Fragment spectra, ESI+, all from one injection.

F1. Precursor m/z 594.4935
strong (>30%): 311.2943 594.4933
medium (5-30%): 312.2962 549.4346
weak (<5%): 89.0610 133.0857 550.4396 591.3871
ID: Ranked ion formulas (unconfirmed): C32H68NO8+, score 0.43. RT = 392 s

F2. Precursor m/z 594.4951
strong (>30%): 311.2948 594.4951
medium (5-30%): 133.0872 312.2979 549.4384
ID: Tentatively CCCCCCCCCCCCCCCCCC(=O)OCCOCCOCCOCCOCCOCCOCC or a related isomer (C32H64O8, [M+NH4]+). Class: Fatty Acyls. RT = 392 s.
Possible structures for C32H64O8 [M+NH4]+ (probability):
  CCCCCCCCCCCCCCCCCC(=O)OCCOCCOCCOCCOCCOCCOCC 62%
  CCCCCCCCC=CCCCCCCCCOCCOCCOCCOCCOCCOCCOCCO 5%
  not listed 33%
Peak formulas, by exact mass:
  594.4951 precursor
  549.4384 C30H61O8+ (C2H7N lost)
  311.2948 C20H39O2+

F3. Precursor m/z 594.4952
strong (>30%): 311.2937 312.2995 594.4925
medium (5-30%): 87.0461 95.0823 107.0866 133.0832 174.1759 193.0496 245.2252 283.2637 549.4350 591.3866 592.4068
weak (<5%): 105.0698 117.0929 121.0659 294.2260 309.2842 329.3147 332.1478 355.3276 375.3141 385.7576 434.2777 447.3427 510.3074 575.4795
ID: Ion formula probably C32H68NO8+. RT = 393 s.
Peak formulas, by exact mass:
  594.4925 precursor
  549.4350 C30H61O8+ (C2H7N lost)
  311.2937 C20H39O2+
  283.2637 C18H35O2+
  245.2252 C18H29+

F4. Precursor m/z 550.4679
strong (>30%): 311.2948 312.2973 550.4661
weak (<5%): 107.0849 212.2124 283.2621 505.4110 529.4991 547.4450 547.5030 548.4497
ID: The ion is C30H64NO7+. Some main peaks are unassigned, so the spectrum may be mixed. RT = 399 s

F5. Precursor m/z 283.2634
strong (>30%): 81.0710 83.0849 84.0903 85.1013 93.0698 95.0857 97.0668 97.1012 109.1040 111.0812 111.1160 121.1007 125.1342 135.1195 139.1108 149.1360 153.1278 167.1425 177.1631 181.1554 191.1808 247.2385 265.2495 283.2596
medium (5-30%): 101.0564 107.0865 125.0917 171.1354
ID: The ion is C18H35O2+. This scan alone may not settle the call. RT = 399 s

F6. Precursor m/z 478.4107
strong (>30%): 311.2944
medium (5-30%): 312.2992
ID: The ion is C26H56NO6+. Some main peaks are unassigned, so the spectrum may be mixed. RT = 404 s

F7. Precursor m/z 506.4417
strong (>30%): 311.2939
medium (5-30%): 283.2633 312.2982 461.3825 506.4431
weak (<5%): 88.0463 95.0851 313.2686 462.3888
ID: Ranked ion formulas (unconfirmed): C28H60NO6+, score 0.09. RT = 404 s

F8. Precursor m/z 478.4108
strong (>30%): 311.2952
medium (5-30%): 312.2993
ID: The ion is C26H56NO6+. Some main peaks are unassigned, so the spectrum may be mixed. RT = 405 s

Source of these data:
Organism or sample type: Homo sapiens
Instrument: maXis
Extract: 90% ethanol-water
Material: feces (swab extract)
Dataset: AMG Veg 500 09222016
MassIVE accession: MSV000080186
